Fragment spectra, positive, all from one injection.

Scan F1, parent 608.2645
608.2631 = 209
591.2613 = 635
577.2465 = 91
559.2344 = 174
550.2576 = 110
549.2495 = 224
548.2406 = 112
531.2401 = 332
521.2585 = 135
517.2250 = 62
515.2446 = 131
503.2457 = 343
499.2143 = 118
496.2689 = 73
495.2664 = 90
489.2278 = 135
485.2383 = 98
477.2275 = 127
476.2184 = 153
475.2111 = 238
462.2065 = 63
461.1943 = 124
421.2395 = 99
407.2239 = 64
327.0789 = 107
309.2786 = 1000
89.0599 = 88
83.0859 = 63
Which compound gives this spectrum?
Fragments with one fitting formula: 89.0599 C4H9O2+, 83.0859 C6H11+. No formula scored well. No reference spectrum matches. Observed at 14.4 min.

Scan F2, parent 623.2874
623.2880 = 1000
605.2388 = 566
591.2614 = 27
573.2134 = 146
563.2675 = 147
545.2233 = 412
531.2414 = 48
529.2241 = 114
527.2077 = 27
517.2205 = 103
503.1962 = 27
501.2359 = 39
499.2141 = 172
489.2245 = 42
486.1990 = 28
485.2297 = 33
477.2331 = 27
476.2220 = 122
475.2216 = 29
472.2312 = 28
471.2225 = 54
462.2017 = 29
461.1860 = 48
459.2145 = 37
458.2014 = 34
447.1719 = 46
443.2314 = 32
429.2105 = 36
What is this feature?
Ion formula C36H39N4O6+; adduct and structure open. This scan alone may not settle the call. Observed at 14.4 min.

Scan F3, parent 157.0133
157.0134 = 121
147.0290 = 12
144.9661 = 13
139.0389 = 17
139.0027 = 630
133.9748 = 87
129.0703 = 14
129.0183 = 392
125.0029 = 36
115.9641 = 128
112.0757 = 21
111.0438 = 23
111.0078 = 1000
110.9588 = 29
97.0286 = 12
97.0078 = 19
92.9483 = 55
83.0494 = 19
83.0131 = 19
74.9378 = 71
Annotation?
[M+H-H2O]+ of C6H6O6; a weak lead is Aconitic acid, O=C(O)C=C(CC(=O)O)C(=O)O or something close to it. Observed at 16.0 min.
Chance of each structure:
- 30% Citric acid, O=C(O)CC(O)(CC(=O)O)C(=O)O as [M+H-2H2O]+
- 19% Aconitic acid, O=C(O)C=C(CC(=O)O)C(=O)O as [M+H-H2O]+
- 3% 3,4-dihydroxyhexa-2,4-dienedioic acid, O=C(O)C=C(O)C(O)=CC(=O)O as [M+H-H2O]+
- 48% something else
Peak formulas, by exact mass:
- 111.0078 C5H3O3+ (loss of CH2O2)
- 129.0183 C5H5O4+ (loss of CO)
- 157.0134 C6H5O5+ precursor

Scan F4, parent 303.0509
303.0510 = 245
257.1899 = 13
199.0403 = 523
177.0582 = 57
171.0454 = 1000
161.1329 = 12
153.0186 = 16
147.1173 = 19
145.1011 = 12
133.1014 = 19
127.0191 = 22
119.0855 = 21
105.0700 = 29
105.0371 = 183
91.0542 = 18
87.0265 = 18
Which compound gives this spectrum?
Ranked ion formulas (unconfirmed): C10H16NaO7S+, score 0.16. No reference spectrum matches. Observed at 15.5 min.

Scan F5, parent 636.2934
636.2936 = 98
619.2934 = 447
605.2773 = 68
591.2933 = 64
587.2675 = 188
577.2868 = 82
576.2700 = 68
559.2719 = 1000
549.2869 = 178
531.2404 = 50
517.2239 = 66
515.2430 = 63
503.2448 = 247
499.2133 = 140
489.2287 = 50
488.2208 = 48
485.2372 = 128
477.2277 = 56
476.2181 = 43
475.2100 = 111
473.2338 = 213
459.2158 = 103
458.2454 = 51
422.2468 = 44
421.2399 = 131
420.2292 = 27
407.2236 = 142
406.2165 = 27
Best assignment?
Best ion formula, uncertain: C37H39N4O6+. The selected precursor is its M+1 isotope peak. Observed at 15.0 min.

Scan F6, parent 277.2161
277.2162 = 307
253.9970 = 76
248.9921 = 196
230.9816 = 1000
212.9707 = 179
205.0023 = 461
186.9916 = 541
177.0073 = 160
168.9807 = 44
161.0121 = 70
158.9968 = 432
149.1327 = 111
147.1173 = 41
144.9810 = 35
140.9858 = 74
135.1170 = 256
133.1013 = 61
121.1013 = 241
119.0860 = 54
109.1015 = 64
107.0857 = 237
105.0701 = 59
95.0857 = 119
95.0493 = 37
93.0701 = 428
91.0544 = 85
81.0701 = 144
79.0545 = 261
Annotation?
Ion C18H29O2+, likely [M+H]+ of C18H28O2; structure open. Some main peaks are unassigned, so the spectrum may be mixed. Observed at 15.6 min.

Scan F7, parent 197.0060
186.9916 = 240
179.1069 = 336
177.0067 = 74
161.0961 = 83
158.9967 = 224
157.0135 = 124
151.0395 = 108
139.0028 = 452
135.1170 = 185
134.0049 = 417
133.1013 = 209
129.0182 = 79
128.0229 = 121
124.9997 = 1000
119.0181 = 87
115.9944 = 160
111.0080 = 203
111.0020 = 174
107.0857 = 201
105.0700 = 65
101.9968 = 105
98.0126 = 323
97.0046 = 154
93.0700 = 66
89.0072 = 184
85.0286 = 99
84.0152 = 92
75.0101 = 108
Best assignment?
Fragments with one fitting formula: 157.0135 C6H5O5+, 111.0080 C5H3O3+, 85.0286 C4H5O2+. No formula scored well. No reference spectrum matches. Observed at 15.9 min.

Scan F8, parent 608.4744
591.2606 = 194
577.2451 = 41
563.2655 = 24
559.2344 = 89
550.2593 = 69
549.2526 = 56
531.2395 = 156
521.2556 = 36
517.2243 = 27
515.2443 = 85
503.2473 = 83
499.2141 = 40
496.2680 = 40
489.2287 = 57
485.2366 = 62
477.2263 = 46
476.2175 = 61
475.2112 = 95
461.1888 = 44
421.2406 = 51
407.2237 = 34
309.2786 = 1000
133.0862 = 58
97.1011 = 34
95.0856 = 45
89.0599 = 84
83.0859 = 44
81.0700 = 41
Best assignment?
Ion C32H66NO9+, likely [M+NH4]+ of C32H62O9; structure open. Class: Fatty Acyls. This scan alone may not settle the call. Observed at 14.5 min.
Chance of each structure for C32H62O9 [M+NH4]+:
- 19% CCCCCCCCC=CCCCCCCCC(=O)OCCOCCOCCOCCOCCOCCOCCO (in silico)
- 81% something else
Peak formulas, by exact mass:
- 81.0700 C6H9+
- 83.0859 C6H11+
- 95.0856 C7H11+
- 309.2786 C20H37O2+

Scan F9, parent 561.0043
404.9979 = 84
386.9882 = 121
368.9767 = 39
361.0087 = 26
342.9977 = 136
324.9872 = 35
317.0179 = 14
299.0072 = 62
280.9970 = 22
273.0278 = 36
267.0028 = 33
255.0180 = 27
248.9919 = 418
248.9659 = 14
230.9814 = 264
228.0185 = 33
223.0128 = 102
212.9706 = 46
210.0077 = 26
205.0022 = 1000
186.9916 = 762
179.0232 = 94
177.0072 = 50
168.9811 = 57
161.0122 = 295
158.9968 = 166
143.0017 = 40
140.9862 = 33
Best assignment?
Ranked ion formulas (unconfirmed): C21H15NaO15P+, score 0.21; C16H19O18P2+, score 0.19. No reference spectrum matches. Observed at 15.8 min.

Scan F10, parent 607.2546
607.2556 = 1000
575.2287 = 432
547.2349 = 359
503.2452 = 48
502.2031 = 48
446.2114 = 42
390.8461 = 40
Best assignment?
Ion C35H35N4O6+, likely [M+H]+ of C35H34N4O6; structure open. This scan alone may not settle the call. Observed at 14.7 min.
Chance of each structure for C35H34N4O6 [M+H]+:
- 30% C=Cc1c(C)c2cc3nc(cc4[nH]c(cc5nc(cc1[nH]2)C(C)=C5CCC(=O)O)c(C)c4C=CC(=O)O)C(CCC(=O)O)=C3C
- 70% something else
Peak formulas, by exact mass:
- 446.2114 C31H28NO2+
- 502.2031 C33H28NO4+
- 547.2349 C33H31N4O4+ (loss of C2H4O2)
- 575.2287 C34H31N4O5+ (loss of CH4O)
- 607.2556 C35H35N4O6+ precursor

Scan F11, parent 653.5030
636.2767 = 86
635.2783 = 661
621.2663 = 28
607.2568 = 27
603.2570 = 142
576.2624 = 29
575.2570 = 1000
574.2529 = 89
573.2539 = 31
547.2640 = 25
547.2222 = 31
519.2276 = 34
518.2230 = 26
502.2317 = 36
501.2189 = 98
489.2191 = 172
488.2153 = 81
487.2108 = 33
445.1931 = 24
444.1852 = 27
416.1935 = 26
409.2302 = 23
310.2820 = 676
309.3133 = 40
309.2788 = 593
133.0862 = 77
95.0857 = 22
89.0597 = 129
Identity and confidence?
Fragments with one fitting formula: 133.0862 C6H13O3+, 89.0597 C4H9O2+. No formula scored well. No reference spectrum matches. Observed at 14.5 min.

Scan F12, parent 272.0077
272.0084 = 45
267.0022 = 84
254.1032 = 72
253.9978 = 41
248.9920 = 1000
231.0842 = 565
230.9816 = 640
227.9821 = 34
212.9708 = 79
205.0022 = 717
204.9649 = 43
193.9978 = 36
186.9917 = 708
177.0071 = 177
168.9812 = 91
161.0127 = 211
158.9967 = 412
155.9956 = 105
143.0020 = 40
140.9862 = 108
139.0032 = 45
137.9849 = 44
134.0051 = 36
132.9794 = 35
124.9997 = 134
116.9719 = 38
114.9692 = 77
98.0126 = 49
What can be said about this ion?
Likely metal adduct ion. Observed at 15.8 min.

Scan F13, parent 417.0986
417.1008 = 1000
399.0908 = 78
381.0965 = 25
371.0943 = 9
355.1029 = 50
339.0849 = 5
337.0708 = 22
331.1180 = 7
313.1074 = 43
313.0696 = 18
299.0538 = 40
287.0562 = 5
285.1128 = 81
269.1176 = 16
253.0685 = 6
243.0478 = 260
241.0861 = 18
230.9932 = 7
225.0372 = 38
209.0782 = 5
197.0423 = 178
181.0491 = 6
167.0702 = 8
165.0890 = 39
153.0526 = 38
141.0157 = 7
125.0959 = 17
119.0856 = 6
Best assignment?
Ranked ion formulas (unconfirmed): C20H16F3N4OS+, score 0.86. If right, neutral C20H15F3N4OS, [M+H]+. Under C20H16F3N4OS+: main product ions: 399.0908 C20H14F3N4S+, 381.0965 C20H12F3N4O+, 355.1029 C18H16FN4OS+, 337.0708 C18H8F3N4+, 313.0696 C16H8F3N4+, 299.0538 C15H6F3N4+, 285.1128 C18H13N4+, 243.0478 C12H5F2N4+, 225.0372 C14H9OS+, 197.0423 C13H9S+, 153.0526 C6H8F3O+, 125.0959 C8H13O+. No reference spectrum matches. Observed at 15.6 min.

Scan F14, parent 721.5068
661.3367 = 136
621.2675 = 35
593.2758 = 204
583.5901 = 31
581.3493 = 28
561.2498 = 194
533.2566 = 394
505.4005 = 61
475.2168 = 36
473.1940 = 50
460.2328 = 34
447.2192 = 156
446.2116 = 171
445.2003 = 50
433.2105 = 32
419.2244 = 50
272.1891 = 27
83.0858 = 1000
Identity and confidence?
Best ion formula, uncertain: C44H70N2O4P+. This ion alone may not settle the call. Observed at 14.6 min.

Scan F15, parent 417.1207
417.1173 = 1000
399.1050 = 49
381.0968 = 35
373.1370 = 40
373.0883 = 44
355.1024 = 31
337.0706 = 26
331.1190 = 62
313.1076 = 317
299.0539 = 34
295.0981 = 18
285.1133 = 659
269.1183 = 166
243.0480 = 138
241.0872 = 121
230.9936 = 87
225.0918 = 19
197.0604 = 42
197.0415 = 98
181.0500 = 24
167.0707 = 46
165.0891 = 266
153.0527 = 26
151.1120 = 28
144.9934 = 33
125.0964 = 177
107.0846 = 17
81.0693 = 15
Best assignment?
Fragments with one fitting formula: 125.0964 C8H13O+. Ranked ion formulas (unconfirmed): C16H26NaO9S+, score 0.12. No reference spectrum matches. Observed at 15.6 min.

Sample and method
Source given for the study: Solanum lycopersicum
MS platform: Q Exactive
Method: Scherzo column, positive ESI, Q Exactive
Extract: methanol-water (1:1)
Data set: Tomato Endophyte Positive Mode
Tags: Tomato, Endophyte
Accession: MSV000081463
